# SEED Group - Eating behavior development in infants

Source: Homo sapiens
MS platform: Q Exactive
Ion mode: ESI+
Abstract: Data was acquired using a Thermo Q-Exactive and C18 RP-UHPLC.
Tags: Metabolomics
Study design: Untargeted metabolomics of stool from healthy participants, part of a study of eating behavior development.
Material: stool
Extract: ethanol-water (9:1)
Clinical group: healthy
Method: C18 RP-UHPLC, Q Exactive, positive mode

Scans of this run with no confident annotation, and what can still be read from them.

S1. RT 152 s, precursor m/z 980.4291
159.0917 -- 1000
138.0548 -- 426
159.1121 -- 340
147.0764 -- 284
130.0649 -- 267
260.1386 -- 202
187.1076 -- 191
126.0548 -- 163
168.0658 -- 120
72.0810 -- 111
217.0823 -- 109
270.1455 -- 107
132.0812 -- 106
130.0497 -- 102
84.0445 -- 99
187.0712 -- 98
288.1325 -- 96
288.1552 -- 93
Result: By mass alone: 168.0658 C8H10NO3+, 159.0917 C10H11N2+, 147.0764 C5H11N2O3+, 138.0548 C7H8NO2+, 132.0812 C9H10N+, 130.0649 C9H8N+, 130.0497 C5H8NO3+, 126.0548 C6H8NO2+, 84.0445 C4H6NO+, 72.0810 C4H10N+. No confident formula. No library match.

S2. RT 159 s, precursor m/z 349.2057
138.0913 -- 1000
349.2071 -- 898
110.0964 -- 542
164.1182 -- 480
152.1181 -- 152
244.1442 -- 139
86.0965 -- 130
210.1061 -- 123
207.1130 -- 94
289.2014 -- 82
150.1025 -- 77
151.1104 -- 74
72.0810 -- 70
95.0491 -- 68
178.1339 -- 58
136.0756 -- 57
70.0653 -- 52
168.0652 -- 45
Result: By mass alone: 164.1182 C9H14N3+, 152.1181 C8H14N3+, 150.1025 C8H12N3+, 138.0913 C8H12NO+, 136.0756 C8H10NO+, 110.0964 C7H12N+, 95.0491 C6H7O+, 86.0965 C5H12N+, 72.0810 C4H10N+, 70.0653 C4H8N+. No confident formula. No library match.

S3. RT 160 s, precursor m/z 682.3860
89.0597 -- 1000 (C4H9O2+)
133.0859 -- 622
138.0549 -- 229
177.1123 -- 185 (C8H17O4+)
126.0549 -- 169
87.0442 -- 89 (C4H7O2+)
204.0867 -- 88 (C8H14NO5+)
317.2063 -- 78
186.0760 -- 77 (C8H12NO4+)
70.0654 -- 75
503.3046 -- 74 (C22H47O12+)
168.0653 -- 60 (C8H10NO3+)
84.0443 -- 53
144.0655 -- 53
81.0336 -- 45 (C5H5O+)
Result: Tentative composition C28H60NO17+. Likely class: Organooxygen compounds. This scan alone may not settle the call. Estimated probability 0.88.

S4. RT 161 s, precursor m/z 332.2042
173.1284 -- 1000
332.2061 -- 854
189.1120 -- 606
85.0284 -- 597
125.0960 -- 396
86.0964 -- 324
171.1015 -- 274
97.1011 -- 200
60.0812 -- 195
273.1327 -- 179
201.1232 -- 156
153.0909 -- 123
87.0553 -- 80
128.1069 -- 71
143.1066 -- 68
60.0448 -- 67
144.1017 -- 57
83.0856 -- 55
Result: By mass alone: 173.1284 C8H17N2O2+, 128.1069 C7H14NO+, 125.0960 C8H13O+, 97.1011 C7H13+, 87.0553 C3H7N2O+, 86.0964 C5H12N+, 85.0284 C4H5O2+, 83.0856 C6H11+, 60.0812 C3H10N+, 60.0448 C2H6NO+. No confident formula. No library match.

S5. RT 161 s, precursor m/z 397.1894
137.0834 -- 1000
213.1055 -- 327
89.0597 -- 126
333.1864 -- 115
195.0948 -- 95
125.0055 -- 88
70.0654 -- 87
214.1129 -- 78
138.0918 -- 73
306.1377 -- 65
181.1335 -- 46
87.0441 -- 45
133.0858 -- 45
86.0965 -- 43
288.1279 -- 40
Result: By mass alone: 138.0918 C8H12NO+, 89.0597 C4H9O2+, 70.0654 C4H8N+. Candidate ion formulas, none certain: C18H29N4O4S+ 0.14. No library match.

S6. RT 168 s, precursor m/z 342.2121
131.0702 -- 1000 (C6H11O3+)
103.0389 -- 622 (C4H7O3+)
89.0597 -- 377 (C4H9O2+)
133.0858 -- 179
325.1852 -- 140 (C14H29O8+ (loss of NH3))
70.0654 -- 138
175.0963 -- 99 (C8H15O4+)
86.0964 -- 87
229.1547 -- 86
177.1121 -- 61 (C8H17O4+)
87.0440 -- 50 (C4H7O2+)
72.0810 -- 49
Result: [M+NH4]+ of C14H28O8; best candidate, uncertain: CCOC(=O)COCCOCCOCCOCCOCCO. Likely class: Carboxylic acids and derivatives. Estimated probability 0.61.
Structure candidates for C14H28O8 [M+NH4]+, most likely first: 61% CCOC(=O)COCCOCCOCCOCCOCCO; 39% none of these

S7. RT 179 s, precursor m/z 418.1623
168.0574 -- 1000 (C9H11ClN+)
186.0677 -- 166 (C9H13ClNO+)
418.1604 -- 158 (C19H29ClNO7+ (precursor))
362.0998 -- 118 (C15H21ClNO7+ (loss of C4H8))
89.0597 -- 117 (C4H9O2+)
70.0654 -- 64 (C4H8N+)
86.0965 -- 61 (C5H12N+)
133.0859 -- 58
215.1389 -- 41
Result: Likely CC(NC(C)(C)C)C(OC1OC(C(=O)O)C(O)C(O)C1O)c1cccc(Cl)c1 or a close isomer (C19H28ClNO7, [M+H]+). Estimated probability 0.71.
Structure candidates for C19H28ClNO7 [M+H]+, most likely first: 71% CC(NC(C)(C)C)C(OC1OC(C(=O)O)C(O)C(O)C1O)c1cccc(Cl)c1; 9% CC(C(O)c1cccc(Cl)c1)N(C1OC(C(=O)O)C(O)C(O)C1O)C(C)(C)C; 20% none of these

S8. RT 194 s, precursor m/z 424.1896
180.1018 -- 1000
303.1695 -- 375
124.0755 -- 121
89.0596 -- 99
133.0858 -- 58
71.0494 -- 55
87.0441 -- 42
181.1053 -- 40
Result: Candidate ion formulas, none certain: C20H30N3O5S+ 0.53. Top candidate: [M+H]+ of C20H29N3O5S. Assuming C20H30N3O5S+: main product ions: 303.1695 C17H23N2O3+, 180.1018 C10H14NO2+, 124.0755 C7H10NO+, 87.0441 C4H7O2+, 71.0494 C4H7O+. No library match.

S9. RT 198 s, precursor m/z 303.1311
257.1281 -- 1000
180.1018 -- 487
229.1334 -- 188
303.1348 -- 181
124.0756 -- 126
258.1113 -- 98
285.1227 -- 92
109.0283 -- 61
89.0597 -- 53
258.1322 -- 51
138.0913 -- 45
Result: Ion formula C14H20N2NaO4+; adduct and structure open. Another ion of the same compound would help confirm this.

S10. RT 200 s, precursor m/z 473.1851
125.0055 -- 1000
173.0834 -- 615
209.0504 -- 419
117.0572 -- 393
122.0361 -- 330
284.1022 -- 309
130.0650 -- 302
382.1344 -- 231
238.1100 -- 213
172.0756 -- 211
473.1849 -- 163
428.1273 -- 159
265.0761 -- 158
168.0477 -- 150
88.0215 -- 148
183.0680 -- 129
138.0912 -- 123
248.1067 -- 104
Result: Losses from the precursor: C2H7N to 428.1273. By mass alone: 138.0912 C8H12NO+, 130.0650 C9H8N+. Candidate ion formulas, none certain: C23H29N4O5S+ 0.18. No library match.

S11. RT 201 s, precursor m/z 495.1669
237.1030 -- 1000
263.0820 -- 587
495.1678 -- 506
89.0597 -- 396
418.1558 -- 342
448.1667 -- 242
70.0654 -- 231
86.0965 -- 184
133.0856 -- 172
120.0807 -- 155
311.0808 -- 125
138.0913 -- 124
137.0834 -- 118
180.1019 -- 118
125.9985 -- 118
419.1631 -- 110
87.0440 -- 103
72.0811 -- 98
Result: By mass alone: 138.0913 C8H12NO+, 120.0807 C8H10N+, 89.0597 C4H9O2+, 87.0440 C4H7O2+, 86.0965 C5H12N+, 72.0811 C4H10N+, 70.0654 C4H8N+. Candidate ion formulas, none certain: C23H28N4NaO5S+ 0.09. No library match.

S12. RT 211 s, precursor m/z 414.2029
414.2021 -- 1000 (C22H28N3O5+ (precursor))
89.0597 -- 413
297.1226 -- 294 (C17H17N2O3+)
85.0284 -- 240 (C4H5O2+)
287.1382 -- 240 (C16H19N2O3+)
227.1178 -- 224 (C14H15N2O+)
72.0810 -- 209 (C4H10N+)
115.0753 -- 197 (C6H11O2+)
109.1011 -- 195 (C8H13+)
133.0859 -- 180
70.0654 -- 141 (C4H8N+)
86.0964 -- 121 (C5H12N+)
396.1912 -- 103 (C22H26N3O4+ (loss of H2O))
364.6678 -- 95
60.0812 -- 92 (C3H10N+)
85.0648 -- 89 (C5H9O+)
269.1274 -- 86 (C16H17N2O2+)
87.0441 -- 78 (C4H7O2+)
Result: Likely formula C22H27N3O5 ([M+H]+, ion C22H28N3O5+). This scan alone may not settle the call. Estimated probability 0.73.
Structure candidates for C22H27N3O5 [M+H]+, most likely first: 10% COc1cc2c(=O)c(C(=O)O)cn(C3CC3)c2c(OC)c1N1CC2CCCNC2C1; 90% none of these

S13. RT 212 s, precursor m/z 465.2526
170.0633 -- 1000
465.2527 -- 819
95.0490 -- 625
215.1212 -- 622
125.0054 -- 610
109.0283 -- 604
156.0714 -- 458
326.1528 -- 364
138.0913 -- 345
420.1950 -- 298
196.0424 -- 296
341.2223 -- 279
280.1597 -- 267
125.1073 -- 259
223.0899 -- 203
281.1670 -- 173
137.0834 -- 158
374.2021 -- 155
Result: Losses from the precursor: C2H7N to 420.1950. By mass alone: 138.0913 C8H12NO+, 125.1073 C7H13N2+, 109.0283 C6H5O2+, 95.0490 C6H7O+. Candidate ion formulas, none certain: C23H37N4O4S+ 0.22. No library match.

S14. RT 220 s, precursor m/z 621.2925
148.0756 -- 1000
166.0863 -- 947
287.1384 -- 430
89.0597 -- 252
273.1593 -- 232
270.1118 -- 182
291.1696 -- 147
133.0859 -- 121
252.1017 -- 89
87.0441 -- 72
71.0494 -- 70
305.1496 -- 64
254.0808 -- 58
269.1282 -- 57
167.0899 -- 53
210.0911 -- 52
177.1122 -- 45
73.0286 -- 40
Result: By mass alone: 89.0597 C4H9O2+, 87.0441 C4H7O2+, 71.0494 C4H7O+. No confident formula. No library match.

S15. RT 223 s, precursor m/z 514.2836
335.2365 -- 1000 (C24H31O+)
89.0597 -- 678
126.0219 -- 470 (C2H8NO3S+)
478.2621 -- 426 (C26H40NO5S+ (loss of 2 H2O))
353.2476 -- 420 (C24H33O2+)
317.2261 -- 383 (C24H29+)
460.2503 -- 327 (C26H38NO4S+ (loss of 3 H2O))
87.0441 -- 325 (C4H7O2+)
133.0859 -- 316
227.1433 -- 295 (C16H19O+)
86.0965 -- 271 (C5H12N+)
70.0653 -- 188 (C4H8N+)
253.1580 -- 185 (C18H21O+)
209.1324 -- 170 (C16H17+)
496.2730 -- 165 (C26H42NO6S+ (loss of H2O))
307.2409 -- 158 (C23H31+)
199.1479 -- 156 (C15H19+)
243.1381 -- 135 (C16H19O2+)
Result: Likely formula C26H43NO7S ([M+H]+, ion C26H44NO7S+). Likely class: Steroids and steroid derivatives. Estimated probability 0.71.
